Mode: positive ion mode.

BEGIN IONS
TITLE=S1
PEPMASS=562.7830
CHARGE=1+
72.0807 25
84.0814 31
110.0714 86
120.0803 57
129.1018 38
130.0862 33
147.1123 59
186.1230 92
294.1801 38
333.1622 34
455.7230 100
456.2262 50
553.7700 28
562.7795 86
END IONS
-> Small ions: 147.1123 C6H15N2O2+, 120.0803 C8H10N+, 84.0814 C5H10N+, 72.0807 C4H10N+. Formula: undetermined. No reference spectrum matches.

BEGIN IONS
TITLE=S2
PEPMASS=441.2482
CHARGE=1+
86.0958 53 C5H12N+
101.0690 23
120.0799 50 C8H10N+
129.1019 38 C6H13N2O+
130.0859 53 C6H12NO2+
138.0641 20
147.1149 31
265.0848 17 C17H13O3+
267.1465 55
294.1794 100 C15H24N3O3+
325.3772 26
331.7137 18
361.1018 27
441.2444 48 C24H33N4O4+ (precursor)
END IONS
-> [M+H]+ of C24H32N4O4; a weak lead is phenylalanylphenylalanyllysine, NCCCCC(NC(=O)C(Cc1ccccc1)NC(=O)C(N)Cc1ccccc1)C(=O)O or something close to it.
Ranked candidates for C24H32N4O4 [M+H]+: phenylalanylphenylalanyllysine, NCCCCC(NC(=O)C(Cc1ccccc1)NC(=O)C(N)Cc1ccccc1)C(=O)O, p=0.57; something else, p=0.43

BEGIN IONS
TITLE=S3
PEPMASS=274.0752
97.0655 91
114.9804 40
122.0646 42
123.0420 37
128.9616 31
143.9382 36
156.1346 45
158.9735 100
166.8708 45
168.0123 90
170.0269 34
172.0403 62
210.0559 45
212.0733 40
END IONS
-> Small ions: 97.0655 C6H9O+. Formula: undetermined. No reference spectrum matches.

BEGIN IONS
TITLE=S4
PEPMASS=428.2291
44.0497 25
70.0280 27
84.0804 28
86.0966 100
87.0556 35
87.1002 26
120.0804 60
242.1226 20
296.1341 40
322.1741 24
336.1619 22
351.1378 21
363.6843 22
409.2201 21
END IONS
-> Small ions: 120.0804 C8H10N+, 87.0556 C3H7N2O+, 86.0966 C5H12N+, 84.0804 C5H10N+, 70.0280 C3H4NO+, 44.0497 C2H6N+. Formula: undetermined. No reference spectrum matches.

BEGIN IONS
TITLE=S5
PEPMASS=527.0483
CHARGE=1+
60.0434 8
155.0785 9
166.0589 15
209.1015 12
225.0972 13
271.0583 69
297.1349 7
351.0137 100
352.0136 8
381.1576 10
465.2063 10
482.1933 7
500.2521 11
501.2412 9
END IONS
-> Ion formula probably C21H19O14S+.
Ranked candidates for C21H18O14S [M+H]+: O=C(O)C1OC(Oc2cc(O)c3c(=O)c(-c4ccc(OS(=O)(=O)O)cc4)coc3c2)C(O)C(O)C1O, p=0.14; O=C(O)C1OC(Oc2cc(O)c3c(=O)cc(-c4ccc(OS(=O)(=O)O)cc4)oc3c2)C(O)C(O)C1O, p=0.12; O=C(O)C1OC(Oc2ccc(-c3coc4cc(OS(=O)(=O)O)cc(O)c4c3=O)cc2)C(O)C(O)C1O, p=0.07; something else, p=0.67

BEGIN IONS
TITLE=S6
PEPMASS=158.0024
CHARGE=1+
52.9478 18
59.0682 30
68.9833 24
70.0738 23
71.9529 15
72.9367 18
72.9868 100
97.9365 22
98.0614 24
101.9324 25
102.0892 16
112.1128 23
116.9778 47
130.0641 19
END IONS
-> Formula: undetermined. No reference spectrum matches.

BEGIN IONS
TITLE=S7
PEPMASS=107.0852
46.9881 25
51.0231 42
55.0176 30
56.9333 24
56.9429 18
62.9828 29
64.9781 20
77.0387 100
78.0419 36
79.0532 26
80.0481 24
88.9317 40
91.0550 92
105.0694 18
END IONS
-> Ion formula C8H11+; adduct and structure open.

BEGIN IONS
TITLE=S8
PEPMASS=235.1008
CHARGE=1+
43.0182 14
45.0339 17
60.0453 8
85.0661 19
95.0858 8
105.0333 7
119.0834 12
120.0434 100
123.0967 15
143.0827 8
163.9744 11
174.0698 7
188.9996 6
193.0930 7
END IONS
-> Small ions: 95.0858 C7H11+, 45.0339 C2H5O+, 43.0182 C2H3O+. Formula: undetermined. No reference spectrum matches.

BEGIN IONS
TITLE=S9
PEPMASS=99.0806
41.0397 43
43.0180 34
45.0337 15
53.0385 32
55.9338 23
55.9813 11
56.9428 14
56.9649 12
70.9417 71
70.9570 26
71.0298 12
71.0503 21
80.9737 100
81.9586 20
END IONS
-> Ion formula probably C6H11O+. Some main peaks are unassigned, so the spectrum may be mixed.

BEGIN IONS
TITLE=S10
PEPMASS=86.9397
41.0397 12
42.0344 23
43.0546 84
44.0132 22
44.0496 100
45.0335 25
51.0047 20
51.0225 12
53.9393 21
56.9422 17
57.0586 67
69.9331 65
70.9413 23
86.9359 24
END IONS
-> Formula: undetermined. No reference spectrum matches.

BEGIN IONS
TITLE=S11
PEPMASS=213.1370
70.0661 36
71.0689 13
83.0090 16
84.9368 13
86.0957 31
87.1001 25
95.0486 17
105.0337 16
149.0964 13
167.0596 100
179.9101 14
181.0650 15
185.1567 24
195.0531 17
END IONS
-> Small ions: 86.0957 C5H12N+, 70.0661 C4H8N+. Formula: undetermined. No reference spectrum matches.

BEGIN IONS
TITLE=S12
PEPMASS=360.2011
60.0553 25
70.0658 100 C4H8N+
72.0807 12 C4H10N+
86.0956 20 C5H12N+
87.0435 11 C4H7O2+
120.0803 36 C8H10N+
154.0858 19 C8H12NO2+
175.1163 13
213.1220 19
217.1321 20
241.1311 9
305.1615 11 C17H23NO4+•
322.1877 19 C14H28NO7+ (loss of C3H2)
330.1744 14
END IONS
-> Ion formula probably C17H30NO7+. The call may need more than this one scan.

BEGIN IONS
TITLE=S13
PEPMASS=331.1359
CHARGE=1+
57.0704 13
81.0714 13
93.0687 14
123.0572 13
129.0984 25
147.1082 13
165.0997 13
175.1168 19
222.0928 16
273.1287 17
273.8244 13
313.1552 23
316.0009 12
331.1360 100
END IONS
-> Small ions: 57.0704 C4H9+. Formula: undetermined. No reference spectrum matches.

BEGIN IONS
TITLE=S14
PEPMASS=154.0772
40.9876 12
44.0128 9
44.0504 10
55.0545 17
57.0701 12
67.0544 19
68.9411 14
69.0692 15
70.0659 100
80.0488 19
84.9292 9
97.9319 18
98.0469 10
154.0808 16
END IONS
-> Formula: undetermined. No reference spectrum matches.

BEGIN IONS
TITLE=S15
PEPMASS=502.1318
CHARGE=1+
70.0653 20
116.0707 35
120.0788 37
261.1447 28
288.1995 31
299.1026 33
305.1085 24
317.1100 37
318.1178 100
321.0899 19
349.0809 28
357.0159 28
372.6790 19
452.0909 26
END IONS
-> Small ions: 116.0707 C5H10NO2+, 70.0653 C4H8N+. Formula: undetermined. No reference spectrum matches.

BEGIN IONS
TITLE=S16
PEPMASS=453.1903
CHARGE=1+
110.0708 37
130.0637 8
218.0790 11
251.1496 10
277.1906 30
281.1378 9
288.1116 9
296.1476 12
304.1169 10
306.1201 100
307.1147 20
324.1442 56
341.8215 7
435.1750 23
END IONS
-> Formula: undetermined. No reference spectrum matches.

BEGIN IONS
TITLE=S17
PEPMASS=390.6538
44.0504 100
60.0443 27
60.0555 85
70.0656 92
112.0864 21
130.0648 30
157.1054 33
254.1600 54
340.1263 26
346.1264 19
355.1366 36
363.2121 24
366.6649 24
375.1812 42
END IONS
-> Small ions: 130.0648 C9H8N+, 70.0656 C4H8N+, 60.0443 C2H6NO+, 44.0504 C2H6N+. Formula: undetermined. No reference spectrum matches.

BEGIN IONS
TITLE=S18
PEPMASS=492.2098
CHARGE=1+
84.0423 34
88.0390 40 C3H6NO2+
159.0907 71 C10H11N2+
170.0592 79 C11H8NO+
247.1090 35 C13H15N2O3+
271.1053 30
278.0729 56 C7H12N5O7+
288.1308 100 C10H18N5O5+
299.0976 32 C11H15N4O6+
316.1268 61
335.0599 49 C13H11N4O7+
357.6761 35
382.6576 46
386.0011 35
END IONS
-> Ion formula probably C22H30N5O8+.

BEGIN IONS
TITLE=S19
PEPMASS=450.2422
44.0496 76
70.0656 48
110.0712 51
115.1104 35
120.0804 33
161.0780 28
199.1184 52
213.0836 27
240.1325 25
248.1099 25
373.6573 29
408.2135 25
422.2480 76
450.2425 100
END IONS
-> Precursor loses CO to 422.2480. Small ions: 120.0804 C8H10N+, 70.0656 C4H8N+, 44.0496 C2H6N+. Formula: undetermined. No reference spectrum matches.

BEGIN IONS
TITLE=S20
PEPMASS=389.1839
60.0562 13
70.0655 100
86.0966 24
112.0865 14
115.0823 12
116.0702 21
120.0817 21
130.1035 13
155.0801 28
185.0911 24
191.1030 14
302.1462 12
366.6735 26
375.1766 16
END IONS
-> Small ions: 120.0817 C8H10N+, 116.0702 C5H10NO2+, 86.0966 C5H12N+, 70.0655 C4H8N+. Formula: undetermined. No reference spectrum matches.

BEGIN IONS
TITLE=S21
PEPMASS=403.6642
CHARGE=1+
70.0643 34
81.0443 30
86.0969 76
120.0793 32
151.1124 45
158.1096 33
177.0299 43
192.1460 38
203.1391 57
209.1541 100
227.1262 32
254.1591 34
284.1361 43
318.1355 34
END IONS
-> Small ions: 151.1124 C10H15O+, 86.0969 C5H12N+, 81.0443 C4H5N2+, 70.0643 C4H8N+. Formula: undetermined. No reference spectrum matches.

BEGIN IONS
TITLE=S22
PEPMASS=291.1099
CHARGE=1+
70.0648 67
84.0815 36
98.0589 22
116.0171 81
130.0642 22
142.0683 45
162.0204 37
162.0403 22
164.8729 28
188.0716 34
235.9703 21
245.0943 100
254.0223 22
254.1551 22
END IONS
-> Small ions: 84.0815 C5H10N+, 70.0648 C4H8N+. Formula: undetermined. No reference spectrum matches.

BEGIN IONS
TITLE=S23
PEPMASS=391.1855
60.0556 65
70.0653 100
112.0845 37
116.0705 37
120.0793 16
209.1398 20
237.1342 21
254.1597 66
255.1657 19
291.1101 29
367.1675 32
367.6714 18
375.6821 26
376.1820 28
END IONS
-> Small ions: 116.0705 C5H10NO2+, 70.0653 C4H8N+. Formula: undetermined. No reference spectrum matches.

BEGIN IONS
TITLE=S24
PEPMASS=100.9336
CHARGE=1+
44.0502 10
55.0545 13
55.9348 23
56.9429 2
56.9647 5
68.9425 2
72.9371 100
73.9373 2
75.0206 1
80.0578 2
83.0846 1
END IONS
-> Formula: undetermined. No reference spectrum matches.

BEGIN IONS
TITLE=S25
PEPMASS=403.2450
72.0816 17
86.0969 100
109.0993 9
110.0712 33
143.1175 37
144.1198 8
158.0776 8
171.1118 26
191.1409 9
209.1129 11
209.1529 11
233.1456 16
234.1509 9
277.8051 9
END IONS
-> Small ions: 86.0969 C5H12N+, 72.0816 C4H10N+. Formula: undetermined. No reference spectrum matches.

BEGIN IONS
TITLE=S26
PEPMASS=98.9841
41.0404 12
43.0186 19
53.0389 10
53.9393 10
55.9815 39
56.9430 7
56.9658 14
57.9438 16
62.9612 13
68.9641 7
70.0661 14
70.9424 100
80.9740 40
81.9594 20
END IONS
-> Likely inorganic or metal-containing ion.

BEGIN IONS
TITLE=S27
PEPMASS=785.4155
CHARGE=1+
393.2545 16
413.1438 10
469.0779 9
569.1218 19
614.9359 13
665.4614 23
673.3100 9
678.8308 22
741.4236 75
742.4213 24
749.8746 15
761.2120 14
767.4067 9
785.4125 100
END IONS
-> Precursor loses H2O to 767.4067, CO2 to 741.4236. Formula: undetermined. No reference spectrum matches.

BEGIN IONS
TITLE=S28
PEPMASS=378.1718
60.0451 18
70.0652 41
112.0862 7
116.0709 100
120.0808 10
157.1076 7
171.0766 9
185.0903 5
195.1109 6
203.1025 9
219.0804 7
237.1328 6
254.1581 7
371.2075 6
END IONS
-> Small ions: 120.0808 C8H10N+, 116.0709 C5H10NO2+, 70.0652 C4H8N+, 60.0451 C2H6NO+. Formula: undetermined. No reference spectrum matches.

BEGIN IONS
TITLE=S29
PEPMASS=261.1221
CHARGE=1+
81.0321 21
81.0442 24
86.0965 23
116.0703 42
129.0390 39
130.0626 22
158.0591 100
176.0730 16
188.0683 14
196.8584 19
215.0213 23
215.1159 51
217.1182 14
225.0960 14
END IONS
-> Precursor loses CH2O2 to 215.1159. Small ions: 116.0703 C5H10NO2+, 86.0965 C5H12N+, 81.0442 C4H5N2+. Formula: undetermined. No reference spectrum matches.

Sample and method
Source: Homo sapiens
Mass spectrometer: 6545 Q-TOF LC/MS
Data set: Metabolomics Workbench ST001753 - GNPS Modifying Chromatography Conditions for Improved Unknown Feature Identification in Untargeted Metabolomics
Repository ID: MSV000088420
